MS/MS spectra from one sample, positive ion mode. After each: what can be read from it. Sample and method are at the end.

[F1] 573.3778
69.0705/40.1 C5H9+, 81.0704/39.7 C6H9+, 85.0289/23.0 C4H5O2+, 95.0859/16.1 C7H11+, 104.1073/12.2, 107.0858/24.9 C8H11+,
109.1015/14.4 C8H13+, 121.1011/12.4 C9H13+, 123.1170/9.7 C9H15+, 127.0391/14.4 C6H7O3+, 137.1324/39.5 C10H17+, 159.0803/19.2 C11H11O+,
161.0960/26.5 C11H13O+, 163.1481/19.2 C12H19+, 187.1116/9.5 C13H15O+, 262.0503/18.8, 271.2053/89.4 C19H27O+, 281.1896/15.9 C20H25O+,
283.2053/49.7, 299.1995/17.7, 301.2156/12.2, 375.3035/13.4, 393.3146/25.4, 411.3248/23.0,
435.2372/14.7, 463.2685/100.0, 555.3658/11.3, 573.3771/65.5 precursor
Annotation?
C34H53O7+; most likely C34H52O7 as [M+H]+. No structure assigned. It comes off at 12.8 min.

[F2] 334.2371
76.0398/74.6 C2H6NO2+, 81.0704/18.0 C6H9+, 93.0702/14.7 C7H9+, 95.0860/19.0 C7H11+, 98.9845/55.2, 105.0701/19.2 C8H9+,
107.0859/18.7 C8H11+, 109.1014/13.4 C8H13+, 119.0857/21.1 C9H11+, 121.1014/19.0 C9H13+, 133.1012/26.0 C10H13+, 135.1168/16.7 C10H15+ (loss of C10H17NO3),
147.1167/25.0 C11H15+ (loss of C9H17NO3), 149.1322/19.5 C11H17+ (loss of C9H15NO3), 159.1167/13.2 C12H15+ (loss of C8H17NO3), 161.1324/34.0 C12H17+ (loss of C8H15NO3), 163.1481/14.8 C12H19+ (loss of C8H13NO3), 171.1166/22.5 C13H15+ (loss of C7H17NO3),
173.1323/12.5 C13H17+ (loss of C7H15NO3), 175.1116/15.5 C12H15O+ (loss of C8H17NO2), 175.1479/69.6 C13H19+ (loss of C7H13NO3), 185.1324/17.7 C14H17+ (loss of C6H15NO3), 199.1481/14.1 C15H19+ (loss of C5H13NO3), 217.1949/35.4 C16H25+ (loss of C4H7NO3),
231.2101/21.9, 241.1949/64.2 C18H25+ (loss of C2H7NO3), 259.2054/100.0 C18H27O+ (loss of C2H5NO2), 334.2354/22.5 precursor
What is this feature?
A weak lead: FA 18:4 amide of glycine, C20H31NO3, [M+H]+. It comes off at 12.8 min.

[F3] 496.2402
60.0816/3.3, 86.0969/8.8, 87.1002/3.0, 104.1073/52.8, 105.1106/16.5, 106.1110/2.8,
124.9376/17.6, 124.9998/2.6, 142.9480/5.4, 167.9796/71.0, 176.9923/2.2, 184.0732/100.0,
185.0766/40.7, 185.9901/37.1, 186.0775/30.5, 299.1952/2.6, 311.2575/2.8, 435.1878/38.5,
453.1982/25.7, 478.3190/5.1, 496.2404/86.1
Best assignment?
Low-mass fragments fit 104.1073 C5H14NO+, 86.0969 C5H12N+. It comes off at 12.6 min.

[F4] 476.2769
57.0706/10.5 C4H9+, 62.0608/42.9 C2H8NO+, 66.9992/10.6, 67.0549/21.6 C5H7+, 69.0705/12.5 C5H9+, 79.0547/13.0 C6H7+,
81.0704/28.5 C6H9+, 83.0861/9.6 C6H11+, 86.0969/27.0 C5H12N+, 93.0703/37.2 C7H9+, 95.0860/33.1 C7H11+, 97.0652/10.0 C6H9O+,
105.0702/8.7 C8H9+, 107.0858/26.8 C8H11+, 109.1015/12.5 C8H13+, 119.0858/9.2 C9H11+, 121.1014/26.5 C9H13+, 129.0547/20.2 C6H9O3+,
131.0856/12.2 C10H11+, 135.1168/17.6 C10H15+, 159.1168/12.7 C12H15+, 177.1637/35.9 C13H21+, 243.2105/35.0 C18H27+, 261.2210/12.3 C18H29O+,
304.2631/22.8, 335.2575/100.0, 417.2390/11.5, 433.2223/26.3 C20H36NO7P+•
Annotation?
The ion is C23H43NO7P+. It comes off at 13.0 min.

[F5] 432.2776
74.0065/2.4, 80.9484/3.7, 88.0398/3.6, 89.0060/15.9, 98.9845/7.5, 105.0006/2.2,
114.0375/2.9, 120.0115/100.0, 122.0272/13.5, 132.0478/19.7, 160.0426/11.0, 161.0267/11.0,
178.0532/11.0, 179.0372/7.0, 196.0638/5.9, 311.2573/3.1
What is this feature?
Candidate ion formulas, none certain: C22H42NO5S+ (84% of fragment height). If right, neutral C22H41NO5S, [M+H]+. Under C22H42NO5S+: peaks explained: 196.0638 C6H14NO4S+, 179.0372 C6H11O4S+, 178.0532 C6H12NO3S+, 161.0267 C6H9O3S+, 160.0426 C6H10NO2S+, 132.0478 C5H10NOS+, 122.0272 C3H8NO2S+, 120.0115 C3H6NO2S+, 89.0060 C3H5OS+. It comes off at 13.0 min.

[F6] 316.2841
70.0657/5.4 C4H8N+, 88.0761/56.8 C4H10NO+, 106.0866/100.0 C4H12NO2+, 255.2315/24.6 C16H31O2+ (loss of C2H7NO), 298.2736/3.2, 316.2840/5.0 precursor
Best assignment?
Likely N,N-bis(2-hydroxyethyl)tetradecanamide, CCCCCCCCCCCCCC(=O)N(CCO)CCO or a close isomer (C18H37NO3, [M+H]+). Class: Fatty Acyls. It comes off at 13.0 min.
Ranked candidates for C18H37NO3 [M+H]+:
- N,N-bis(2-hydroxyethyl)tetradecanamide, CCCCCCCCCCCCCC(=O)N(CCO)CCO 0.73
- other 0.27

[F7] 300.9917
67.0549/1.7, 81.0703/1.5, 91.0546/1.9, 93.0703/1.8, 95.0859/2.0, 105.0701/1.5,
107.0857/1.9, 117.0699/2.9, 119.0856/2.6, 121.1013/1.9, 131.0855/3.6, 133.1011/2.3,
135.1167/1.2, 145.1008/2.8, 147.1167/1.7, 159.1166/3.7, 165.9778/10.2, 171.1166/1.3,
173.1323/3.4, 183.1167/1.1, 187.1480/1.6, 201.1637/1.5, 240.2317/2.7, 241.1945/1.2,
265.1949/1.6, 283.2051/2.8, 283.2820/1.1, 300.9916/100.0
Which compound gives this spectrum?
Low-mass fragments fit 95.0859 C7H11+, 93.0703 C7H9+, 91.0546 C7H7+, 81.0703 C6H9+. It comes off at 12.4 min.

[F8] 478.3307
60.0815/3.1, 86.0969/9.2 C5H12N+, 104.1073/100.0 C5H14NO+, 125.0000/4.0 C2H6O4P+, 168.0783/100.0 C5H15NO3P+, 184.0732/16.9 C5H15NO4P+,
242.1150/3.4, 460.3182/9.9 C24H47NO5P+ (loss of H2O), 478.3285/10.3 precursor
Which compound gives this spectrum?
Probably LPC O-16:2, C24H48NO6P, as [M+H]+. It comes off at 12.8 min.

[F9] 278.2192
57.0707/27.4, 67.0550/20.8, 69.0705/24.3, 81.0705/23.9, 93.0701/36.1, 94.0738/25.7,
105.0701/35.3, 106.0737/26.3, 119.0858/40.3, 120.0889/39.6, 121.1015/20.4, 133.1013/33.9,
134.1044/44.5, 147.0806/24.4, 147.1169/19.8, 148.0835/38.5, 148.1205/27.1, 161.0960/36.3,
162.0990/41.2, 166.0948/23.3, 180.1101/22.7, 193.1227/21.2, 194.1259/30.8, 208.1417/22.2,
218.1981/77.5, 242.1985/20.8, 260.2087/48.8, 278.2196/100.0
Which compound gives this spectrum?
The ion is C18H29O2+. What was isolated is the M+1 isotope of that ion. It comes off at 12.9 min.

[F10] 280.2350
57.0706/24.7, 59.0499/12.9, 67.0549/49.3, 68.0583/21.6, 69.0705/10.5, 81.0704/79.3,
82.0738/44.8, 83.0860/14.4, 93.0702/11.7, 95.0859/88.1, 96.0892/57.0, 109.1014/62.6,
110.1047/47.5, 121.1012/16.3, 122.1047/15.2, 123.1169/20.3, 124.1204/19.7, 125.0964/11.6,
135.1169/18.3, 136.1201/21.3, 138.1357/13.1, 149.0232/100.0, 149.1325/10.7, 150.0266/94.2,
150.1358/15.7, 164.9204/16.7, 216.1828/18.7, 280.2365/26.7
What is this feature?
The ion is C18H31O2+. What was isolated is the M+1 isotope of that ion. It comes off at 13.1 min.

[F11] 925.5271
120.9663/49.0, 145.9977/5.5 C2H6NNaO3P+, 164.0082/88.4 C2H8NNaO4P+, 195.0028/2.2, 311.2576/77.5, 333.2395/11.6 C16H33N2O5+,
431.2166/100.0, 474.2588/32.8
Annotation?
Probably LPE 16:1, C21H42NO7P, as [2M+Na]+. Another ion of the same compound would help confirm this. It comes off at 12.6 min.

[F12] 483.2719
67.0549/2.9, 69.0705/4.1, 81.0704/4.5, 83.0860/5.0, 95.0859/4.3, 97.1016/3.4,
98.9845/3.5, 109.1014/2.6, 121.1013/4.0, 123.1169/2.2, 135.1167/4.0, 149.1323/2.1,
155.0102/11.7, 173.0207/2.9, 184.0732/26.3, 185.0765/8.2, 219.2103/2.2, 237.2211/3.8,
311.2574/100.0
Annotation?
The ion is C22H44O9P+. It comes off at 12.7 min.

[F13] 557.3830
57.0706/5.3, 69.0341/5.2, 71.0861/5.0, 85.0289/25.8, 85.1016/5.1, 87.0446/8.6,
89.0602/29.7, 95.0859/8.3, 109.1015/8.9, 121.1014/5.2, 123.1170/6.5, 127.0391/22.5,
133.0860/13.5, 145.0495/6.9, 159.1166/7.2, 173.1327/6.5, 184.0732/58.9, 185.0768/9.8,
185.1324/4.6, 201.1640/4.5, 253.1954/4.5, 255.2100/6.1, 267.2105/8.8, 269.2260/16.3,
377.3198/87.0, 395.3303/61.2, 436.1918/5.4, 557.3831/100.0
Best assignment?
Neutral losses: C6H12O6 to 377.3198. Low-mass fragments fit 173.1327 C13H17+, 133.0860 C6H13O3+, 127.0391 C6H7O3+, 123.1170 C9H15+, 121.1014 C9H13+, 109.1015 C8H13+, 95.0859 C7H11+, 89.0602 C4H9O2+, 87.0446 C4H7O2+, 85.1016 C6H13+, 85.0289 C4H5O2+, 71.0861 C5H11+, 69.0341 C4H5O+. It comes off at 13.0 min.

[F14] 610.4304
69.0705/16.4 C5H9+, 85.0289/77.5 C4H5O2+, 95.0859/22.8 C7H11+, 97.1015/20.5 C7H13+, 109.1014/44.9 C8H13+, 121.1013/23.8 C9H13+,
123.1168/15.2 C9H15+, 127.0390/29.5 C6H7O3+, 135.1168/17.7 C10H15+, 145.0495/47.3 C6H9O4+, 147.1167/26.4 C11H15+, 149.1324/22.7 C11H17+,
161.1324/22.1 C12H17+, 163.0600/26.4 C6H11O5+, 173.1324/17.1 C13H17+, 175.1480/19.5 C13H19+, 201.1635/23.3 C15H21+, 203.1791/16.6 C15H23+,
215.1792/23.2 C16H23+, 217.1950/19.4 C16H25+, 227.1792/17.8 C17H23+, 229.1947/33.5 C17H25+, 269.2259/31.5, 271.2413/17.7,
283.2418/19.0 C21H31+, 297.2573/100.0, 379.3351/92.9, 413.3410/19.6
Best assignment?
Best ion formula, uncertain: C34H60NO8+. It comes off at 12.6 min.
Ranked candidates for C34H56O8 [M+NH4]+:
- CC(CCC(C)C1CCC2C3CC=C4CC(OC5OC(CO)C(O)C(O)C5O)CCC4(C)C3CCC12C)C(C)C(=O)O 0.15
- CC(CCC1(O)OC2CC3C4CC=C5CC(C)CCC5(C)C4CCC3(C)C2C1C)COC1OC(CO)C(O)C(O)C1O 0.03
- other 0.82

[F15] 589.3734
69.0705/51.0 C5H9+, 81.0704/51.4 C6H9+, 85.0290/82.3 C4H5O2+, 93.0702/21.3 C7H9+, 95.0859/52.9 C7H11+, 107.0858/29.2 C8H11+,
109.1014/100.0 C8H13+, 119.0857/16.9 C9H11+, 121.1013/50.9 C9H13+, 123.1170/32.7 C9H15+, 127.0392/46.3 C6H7O3+, 133.1011/16.4 C10H13+,
139.1117/17.2 C9H15O+, 145.0495/18.2 C6H9O4+, 145.1013/9.9 C11H13+, 147.0806/15.1 C10H11O+, 147.1167/20.0 C11H15+, 149.0966/12.3 C10H13O+,
159.1169/16.9 C12H15+, 169.1011/19.9 C13H13+, 171.1168/17.8 C13H15+, 173.1324/22.9 C13H17+, 197.1323/19.4 C15H17+, 199.1482/17.6 C15H19+,
253.1586/16.7 C18H21O+, 391.2988/39.3, 409.3107/30.8 C28H41O2+ (loss of C6H12O6), 589.3728/20.5 precursor
Which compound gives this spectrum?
C34H53O8+; most likely C34H52O8 as [M+H]+. No structure assigned. It comes off at 12.8 min.

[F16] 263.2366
57.0707/16.4 C4H9+, 67.0550/26.1 C5H7+ (loss of C13H24O), 69.0706/10.6 C5H9+ (loss of C13H22O), 71.0862/9.0 C5H11+ (loss of C13H20O), 81.0705/59.3 C6H9+ (loss of C12H22O), 83.0861/13.9 C6H11+ (loss of C12H20O),
93.0703/14.5 C7H9+ (loss of C11H22O), 95.0860/69.5 C7H11+ (loss of C11H20O), 97.1016/9.9 C7H13+ (loss of C11H18O), 105.0703/11.5 C8H9+ (loss of C10H22O), 107.0859/14.4 C8H11+ (loss of C10H20O), 109.1015/54.2 C8H13+ (loss of C10H18O),
119.0857/18.1 C9H11+ (loss of C9H20O), 121.1013/25.0 C9H13+ (loss of C9H18O), 123.1170/29.3 C9H15+ (loss of C9H16O), 133.1012/28.9 C10H13+ (loss of C8H18O), 135.1169/27.1 C10H15+ (loss of C8H16O), 137.1325/10.6 C10H17+ (loss of C8H14O),
147.1168/23.3 C11H15+ (loss of C7H16O), 149.1325/21.6 C11H17+ (loss of C7H14O), 161.1324/21.1 C12H17+ (loss of C6H14O), 163.1482/15.6 C12H19+ (loss of C6H12O), 165.1637/12.1 C12H21+ (loss of C6H10O), 175.1481/17.2 C13H19+ (loss of C5H12O),
189.1638/11.1 C14H21+ (loss of C4H10O), 219.2106/8.8 C16H27+ (loss of C2H4O), 245.2263/90.6 C18H29+ (loss of H2O), 263.2368/100.0 precursor
Which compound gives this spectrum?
The ion is C18H31O+. It comes off at 12.9 min.

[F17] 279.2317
57.0706/10.2 C4H9+, 67.0549/51.1 C5H7+, 69.0705/11.6 C5H9+, 81.0704/82.1 C6H9+ (loss of C12H22O2), 83.0861/9.9 C6H11+ (loss of C12H20O2), 93.0703/12.5 C7H9+ (loss of C11H22O2),
95.0859/96.9 C7H11+ (loss of C11H20O2), 97.1016/6.9 C7H13+ (loss of C11H18O2), 107.0858/14.2 C8H11+ (loss of C10H20O2), 109.1015/67.0 C8H13+ (loss of C10H18O2), 121.1013/20.9 C9H13+ (loss of C9H18O2), 123.1170/29.5 C9H15+ (loss of C9H16O2),
125.0962/11.7 C8H13O+ (loss of C10H18O), 131.0856/7.0 C10H11+ (loss of C8H20O2), 133.1012/10.2 C10H13+ (loss of C8H18O2), 135.1168/21.9 C10H15+ (loss of C8H16O2), 137.1324/11.7 C10H17+ (loss of C8H14O2), 145.1011/7.5 C11H13+ (loss of C7H18O2),
149.0232/100.0, 149.0959/6.9 C10H13O+ (loss of C8H18O), 149.1324/16.2 C11H17+ (loss of C7H14O2), 159.1167/11.4, 163.1116/7.3 C11H15O+ (loss of C7H16O), 173.1324/9.4,
177.1273/7.1 C12H17O+ (loss of C6H14O), 215.1792/10.1 C16H23+ (loss of C2H8O2), 233.1899/6.1 C16H25O+ (loss of C2H6O), 279.2316/21.3 precursor
Identity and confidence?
The ion is C18H31O2+. It comes off at 13.1 min.

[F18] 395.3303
69.0705/11.8 C5H9+, 81.0703/7.5 C6H9+, 83.0861/7.4 C6H11+, 95.0859/13.1 C7H11+, 107.0859/8.0 C8H11+, 109.1015/15.3 C8H13+,
121.1014/8.7 C9H13+, 123.1171/7.7 C9H15+, 135.1169/6.2 C10H15+, 147.1169/6.8 C11H15+, 149.1325/9.1 C11H17+, 159.0763/48.4,
159.1168/9.0 C12H15+, 161.1322/5.8 C12H17+, 163.1479/5.7 C12H19+, 171.1169/6.9 C13H15+, 173.1324/29.7 C13H17+, 175.1481/5.7 C13H19+,
187.1481/7.1 C14H19+, 201.1639/9.0 C15H21+ (loss of C13H22O), 213.1635/8.6 C16H21+ (loss of C12H22O), 255.2102/5.4, 269.2259/7.5, 295.2414/7.1,
313.2519/20.9, 325.2521/15.8, 377.3197/32.8, 395.3302/100.0 precursor
Best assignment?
Best ion formula, uncertain: C28H43O+. Class: Steroids and steroid derivatives. It comes off at 13.0 min.
Ranked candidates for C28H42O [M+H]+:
- ergosta-5,7,22,24(28)-tetraen-3beta-ol, C=C(C=CC(C)C1CCC2C3=CC=C4CC(O)CCC4(C)C3CCC21C)C(C)C 0.19
- C=C1CCC(C)CC1=CC=C1CCCC2(C)C1CCC2C(C)C=CC(O)C1CC1 0.08
- C=C1CCC(O)=CC1=CC=C1CCCC2(C)C1CCC2C(C)C=CC(C)C(C)C 0.06
- other 0.67

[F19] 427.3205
69.0706/6.5 C5H9+, 81.0704/5.0 C6H9+, 95.0860/4.7 C7H11+, 107.0859/7.0 C8H11+, 109.1014/10.0 C8H13+, 121.0286/3.9 C7H5O2+,
121.0649/4.9 C8H9O+, 121.1014/4.1 C9H13+, 123.1170/8.9 C9H15+, 137.1324/6.7 C10H17+, 147.1165/4.0 C11H15+, 149.1326/2.3 C11H17+,
151.1481/5.7 C11H19+, 165.1270/2.4 C11H17O+, 203.1279/3.8, 241.1949/2.5 C18H25+ (loss of C10H18O3), 243.1743/2.7 C17H23O+ (loss of C11H20O2), 249.1850/2.3 C16H25O2+ (loss of C12H18O),
261.1485/3.8 C16H21O3+ (loss of C12H22), 261.1848/5.0 C17H25O2+ (loss of C11H18O), 269.1898/3.5 C19H25O+ (loss of C9H18O2), 287.2002/52.4 C19H27O2+ (loss of C9H16O), 289.1797/21.7 C18H25O3+ (loss of C10H18), 303.2322/3.5 C20H31O2+ (loss of C8H12O),
315.1954/2.7 C20H27O3+ (loss of C8H16), 391.2987/4.0, 409.3102/12.3 C28H41O2+ (loss of H2O), 427.3203/100.0 precursor
What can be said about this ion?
C28H43O3+; most likely C28H42O3 as [M+H]+. No structure assigned. It comes off at 13.0 min.
Ranked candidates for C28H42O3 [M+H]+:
- CC1(C)CCCC2(C)C1CCC1(C)C3CCC4(C)CCC(C(=O)O)CC4C3=CC(=O)C12 0.11
- CC12CCC(C=O)CC1C1=CC(=O)C3C(C)(CCC4C(C)(C)C(O)CCC43C)C1CC2 0.08
- other 0.81

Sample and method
Study organism: Bathymodiolus antarcticus|1684310
Mass spectrometer: Q Exactive
Study design: Spatial metabolomics of deep-sea mussel gill tissue hosting intracellular symbiotic bacteria. The UPLC-MS/MS assay profiles gill filament extracts from several Bathymodiolus and related mussel species, alongside blanks.
Preparation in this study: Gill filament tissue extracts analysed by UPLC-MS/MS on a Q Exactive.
Material: gill filament
Study: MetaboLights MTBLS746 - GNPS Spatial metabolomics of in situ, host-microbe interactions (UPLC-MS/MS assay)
Keywords: GNPS Metabolomics MetaboLights
